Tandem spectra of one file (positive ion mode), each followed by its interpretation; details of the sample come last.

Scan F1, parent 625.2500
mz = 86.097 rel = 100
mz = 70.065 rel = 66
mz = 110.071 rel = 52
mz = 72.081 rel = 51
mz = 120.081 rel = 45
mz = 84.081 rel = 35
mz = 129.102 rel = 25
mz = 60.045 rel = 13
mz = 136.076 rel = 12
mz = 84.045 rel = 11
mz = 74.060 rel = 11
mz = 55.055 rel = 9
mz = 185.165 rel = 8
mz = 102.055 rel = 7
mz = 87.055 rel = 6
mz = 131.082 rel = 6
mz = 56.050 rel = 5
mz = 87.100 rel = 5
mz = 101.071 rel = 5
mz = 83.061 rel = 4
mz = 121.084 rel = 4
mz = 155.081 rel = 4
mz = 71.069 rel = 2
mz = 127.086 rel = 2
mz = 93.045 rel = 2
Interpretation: Candidate ion formulas, none certain: C31H37N4O10+ (97% of fragment height). Small ions: 136.076 C8H10NO+, 131.082 C5H11N2O2+, 129.102 C6H13N2O+, 120.081 C8H10N+, 110.071 C5H8N3+, 102.055 C4H8NO2+, 87.055 C3H7N2O+, 86.097 C5H12N+, 84.081 C5H10N+, 84.045 C4H6NO+, 74.060 C3H8NO+, 72.081 C4H10N+, 70.065 C4H8N+, 60.045 C2H6NO+, 56.050 C3H6N+, 55.055 C4H7+. RT = 269 s

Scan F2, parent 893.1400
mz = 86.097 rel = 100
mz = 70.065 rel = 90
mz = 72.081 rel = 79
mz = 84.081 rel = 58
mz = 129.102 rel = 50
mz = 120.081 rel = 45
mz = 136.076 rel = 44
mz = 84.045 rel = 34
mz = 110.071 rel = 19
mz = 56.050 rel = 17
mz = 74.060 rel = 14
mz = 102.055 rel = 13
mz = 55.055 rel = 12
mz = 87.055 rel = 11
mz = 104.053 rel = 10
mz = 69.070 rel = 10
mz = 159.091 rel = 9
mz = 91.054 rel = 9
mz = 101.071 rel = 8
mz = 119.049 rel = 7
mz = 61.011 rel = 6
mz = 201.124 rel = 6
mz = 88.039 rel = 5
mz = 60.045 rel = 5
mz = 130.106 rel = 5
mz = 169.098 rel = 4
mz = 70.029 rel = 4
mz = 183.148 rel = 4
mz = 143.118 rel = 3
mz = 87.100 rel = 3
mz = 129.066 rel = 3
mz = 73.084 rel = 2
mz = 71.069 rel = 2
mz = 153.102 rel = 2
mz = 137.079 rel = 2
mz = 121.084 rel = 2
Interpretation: Small ions: 136.076 C8H10NO+, 129.102 C6H13N2O+, 120.081 C8H10N+, 110.071 C5H8N3+, 102.055 C4H8NO2+, 101.071 C4H9N2O+, 91.054 C7H7+, 88.039 C3H6NO2+, 87.055 C3H7N2O+, 86.097 C5H12N+, 84.081 C5H10N+, 84.045 C4H6NO+, 74.060 C3H8NO+, 72.081 C4H10N+, 70.065 C4H8N+, 69.070 C5H9+, 60.045 C2H6NO+, 56.050 C3H6N+, 55.055 C4H7+. RT = 272 s

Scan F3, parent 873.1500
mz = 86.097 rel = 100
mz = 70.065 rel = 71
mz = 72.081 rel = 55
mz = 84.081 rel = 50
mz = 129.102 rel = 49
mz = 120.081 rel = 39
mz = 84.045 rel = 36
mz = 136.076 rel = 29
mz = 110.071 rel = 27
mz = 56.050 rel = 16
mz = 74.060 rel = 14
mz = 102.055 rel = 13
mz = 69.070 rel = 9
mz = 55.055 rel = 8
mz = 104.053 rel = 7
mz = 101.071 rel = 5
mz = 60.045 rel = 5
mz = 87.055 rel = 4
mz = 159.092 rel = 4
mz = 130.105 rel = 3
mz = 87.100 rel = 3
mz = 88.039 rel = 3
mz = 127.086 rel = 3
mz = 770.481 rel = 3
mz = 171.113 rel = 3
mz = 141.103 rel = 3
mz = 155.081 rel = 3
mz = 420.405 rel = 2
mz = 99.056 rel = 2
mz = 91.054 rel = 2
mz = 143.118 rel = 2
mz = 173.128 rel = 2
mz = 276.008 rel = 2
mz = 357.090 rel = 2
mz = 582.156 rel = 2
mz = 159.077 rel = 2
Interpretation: Small ions: 136.076 C8H10NO+, 129.102 C6H13N2O+, 120.081 C8H10N+, 110.071 C5H8N3+, 102.055 C4H8NO2+, 86.097 C5H12N+, 84.081 C5H10N+, 84.045 C4H6NO+, 74.060 C3H8NO+, 72.081 C4H10N+, 70.065 C4H8N+, 69.070 C5H9+, 56.050 C3H6N+, 55.055 C4H7+. RT = 273 s

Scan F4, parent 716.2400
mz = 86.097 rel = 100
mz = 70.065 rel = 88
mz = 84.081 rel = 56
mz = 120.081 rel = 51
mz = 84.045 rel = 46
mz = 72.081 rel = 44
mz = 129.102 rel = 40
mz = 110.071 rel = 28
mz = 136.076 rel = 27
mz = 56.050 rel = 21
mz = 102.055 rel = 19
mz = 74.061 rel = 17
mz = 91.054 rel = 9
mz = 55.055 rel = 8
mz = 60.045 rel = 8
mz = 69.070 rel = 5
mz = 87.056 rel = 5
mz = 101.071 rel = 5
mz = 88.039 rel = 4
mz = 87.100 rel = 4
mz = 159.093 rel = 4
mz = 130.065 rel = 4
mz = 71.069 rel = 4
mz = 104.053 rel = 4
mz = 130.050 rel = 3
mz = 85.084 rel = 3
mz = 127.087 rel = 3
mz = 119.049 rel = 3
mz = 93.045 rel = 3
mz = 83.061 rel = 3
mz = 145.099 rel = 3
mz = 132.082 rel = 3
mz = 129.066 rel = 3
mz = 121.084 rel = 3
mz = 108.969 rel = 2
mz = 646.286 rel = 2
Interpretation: Small ions: 136.076 C8H10NO+, 129.102 C6H13N2O+, 120.081 C8H10N+, 110.071 C5H8N3+, 102.055 C4H8NO2+, 91.054 C7H7+, 86.097 C5H12N+, 84.081 C5H10N+, 84.045 C4H6NO+, 74.061 C3H8NO+, 72.081 C4H10N+, 70.065 C4H8N+, 60.045 C2H6NO+, 56.050 C3H6N+, 55.055 C4H7+. RT = 274 s

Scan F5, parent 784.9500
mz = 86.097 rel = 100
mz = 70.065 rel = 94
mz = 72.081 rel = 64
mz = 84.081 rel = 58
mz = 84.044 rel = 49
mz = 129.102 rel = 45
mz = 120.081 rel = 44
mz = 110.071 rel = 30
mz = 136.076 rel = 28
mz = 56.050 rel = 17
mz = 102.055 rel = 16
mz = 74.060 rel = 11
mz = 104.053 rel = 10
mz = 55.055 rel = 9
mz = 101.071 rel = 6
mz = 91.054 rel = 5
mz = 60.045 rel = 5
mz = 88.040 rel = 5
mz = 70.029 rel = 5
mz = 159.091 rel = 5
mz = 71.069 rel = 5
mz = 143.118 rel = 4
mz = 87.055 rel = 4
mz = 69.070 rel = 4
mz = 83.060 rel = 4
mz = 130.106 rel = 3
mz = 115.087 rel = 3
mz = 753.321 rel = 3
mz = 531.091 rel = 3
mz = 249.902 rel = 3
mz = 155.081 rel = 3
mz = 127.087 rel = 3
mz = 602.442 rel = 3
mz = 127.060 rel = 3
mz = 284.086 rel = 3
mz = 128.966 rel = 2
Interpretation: Small ions: 136.076 C8H10NO+, 129.102 C6H13N2O+, 120.081 C8H10N+, 110.071 C5H8N3+, 102.055 C4H8NO2+, 101.071 C4H9N2O+, 91.054 C7H7+, 86.097 C5H12N+, 84.081 C5H10N+, 84.044 C4H6NO+, 74.060 C3H8NO+, 72.081 C4H10N+, 70.065 C4H8N+, 60.045 C2H6NO+, 56.050 C3H6N+, 55.055 C4H7+. RT = 276 s

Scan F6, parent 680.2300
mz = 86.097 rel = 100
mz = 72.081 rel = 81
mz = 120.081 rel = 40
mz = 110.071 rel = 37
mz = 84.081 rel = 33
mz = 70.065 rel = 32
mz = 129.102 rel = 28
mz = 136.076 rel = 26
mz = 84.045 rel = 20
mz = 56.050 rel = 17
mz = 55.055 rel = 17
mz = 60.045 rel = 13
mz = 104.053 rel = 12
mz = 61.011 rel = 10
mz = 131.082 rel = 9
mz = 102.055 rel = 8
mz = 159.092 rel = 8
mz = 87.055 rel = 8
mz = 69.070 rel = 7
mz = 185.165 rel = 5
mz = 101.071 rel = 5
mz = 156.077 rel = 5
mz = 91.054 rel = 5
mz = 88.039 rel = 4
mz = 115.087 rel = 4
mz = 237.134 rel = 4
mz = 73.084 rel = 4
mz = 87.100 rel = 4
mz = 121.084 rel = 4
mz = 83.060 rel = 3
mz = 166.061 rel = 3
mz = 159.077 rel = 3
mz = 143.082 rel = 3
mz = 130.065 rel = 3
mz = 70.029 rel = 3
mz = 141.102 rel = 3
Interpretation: Candidate ion formulas, none certain: C30H38N3O15+ (93% of fragment height). Small ions: 159.092 C10H11N2+, 156.077 C6H10N3O2+, 136.076 C8H10NO+, 131.082 C5H11N2O2+, 129.102 C6H13N2O+, 120.081 C8H10N+, 110.071 C5H8N3+, 102.055 C4H8NO2+, 101.071 C4H9N2O+, 87.055 C3H7N2O+, 86.097 C5H12N+, 84.081 C5H10N+, 84.045 C4H6NO+, 72.081 C4H10N+, 70.065 C4H8N+, 69.070 C5H9+, 60.045 C2H6NO+, 56.050 C3H6N+, 55.055 C4H7+. RT = 282 s

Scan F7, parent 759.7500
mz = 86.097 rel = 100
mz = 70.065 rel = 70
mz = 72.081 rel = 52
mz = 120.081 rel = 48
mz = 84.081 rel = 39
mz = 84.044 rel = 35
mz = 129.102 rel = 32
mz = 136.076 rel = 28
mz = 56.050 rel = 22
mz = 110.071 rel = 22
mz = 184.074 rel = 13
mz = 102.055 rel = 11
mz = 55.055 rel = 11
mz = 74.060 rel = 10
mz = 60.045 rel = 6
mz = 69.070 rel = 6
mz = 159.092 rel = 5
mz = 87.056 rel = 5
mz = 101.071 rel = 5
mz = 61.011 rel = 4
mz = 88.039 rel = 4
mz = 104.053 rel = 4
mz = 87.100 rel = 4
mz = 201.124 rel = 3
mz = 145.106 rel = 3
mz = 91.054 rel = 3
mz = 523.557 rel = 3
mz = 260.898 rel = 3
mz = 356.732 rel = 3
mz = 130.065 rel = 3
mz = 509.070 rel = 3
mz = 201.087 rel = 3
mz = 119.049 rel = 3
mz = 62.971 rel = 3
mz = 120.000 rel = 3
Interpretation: Candidate ion formulas, none certain: C53H95N2+ (56% of fragment height). Small ions: 159.092 C10H11N2+, 136.076 C8H10NO+, 129.102 C6H13N2O+, 120.081 C8H10N+, 110.071 C5H8N3+, 102.055 C4H8NO2+, 86.097 C5H12N+, 84.081 C5H10N+, 84.044 C4H6NO+, 74.060 C3H8NO+, 72.081 C4H10N+, 70.065 C4H8N+, 69.070 C5H9+, 60.045 C2H6NO+, 56.050 C3H6N+, 55.055 C4H7+. RT = 309 s

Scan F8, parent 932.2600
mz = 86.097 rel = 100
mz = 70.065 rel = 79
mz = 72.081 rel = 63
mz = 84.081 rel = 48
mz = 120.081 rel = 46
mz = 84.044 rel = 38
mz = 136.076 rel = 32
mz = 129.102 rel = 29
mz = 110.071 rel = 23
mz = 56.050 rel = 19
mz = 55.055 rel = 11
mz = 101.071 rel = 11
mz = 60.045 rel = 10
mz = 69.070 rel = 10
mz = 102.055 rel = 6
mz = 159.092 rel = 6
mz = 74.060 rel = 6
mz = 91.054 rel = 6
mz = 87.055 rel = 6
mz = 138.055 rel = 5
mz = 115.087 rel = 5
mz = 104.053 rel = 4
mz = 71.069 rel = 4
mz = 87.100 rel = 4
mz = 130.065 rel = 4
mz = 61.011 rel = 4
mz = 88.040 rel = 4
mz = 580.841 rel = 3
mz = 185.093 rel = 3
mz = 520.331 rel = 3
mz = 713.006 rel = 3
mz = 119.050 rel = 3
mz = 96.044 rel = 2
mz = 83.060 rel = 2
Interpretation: Small ions: 159.092 C10H11N2+, 136.076 C8H10NO+, 129.102 C6H13N2O+, 120.081 C8H10N+, 110.071 C5H8N3+, 102.055 C4H8NO2+, 101.071 C4H9N2O+, 91.054 C7H7+, 87.055 C3H7N2O+, 86.097 C5H12N+, 84.081 C5H10N+, 84.044 C4H6NO+, 74.060 C3H8NO+, 72.081 C4H10N+, 70.065 C4H8N+, 69.070 C5H9+, 60.045 C2H6NO+, 56.050 C3H6N+, 55.055 C4H7+. RT = 310 s

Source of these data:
Organism or sample type: Mus musculus
Mass spectrometer: Q Exactive
Preparation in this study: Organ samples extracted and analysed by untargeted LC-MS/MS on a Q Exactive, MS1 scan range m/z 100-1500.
Sample metadata: sex: female
Dataset: ABX 3D Mouse Plates 22-28
MassIVE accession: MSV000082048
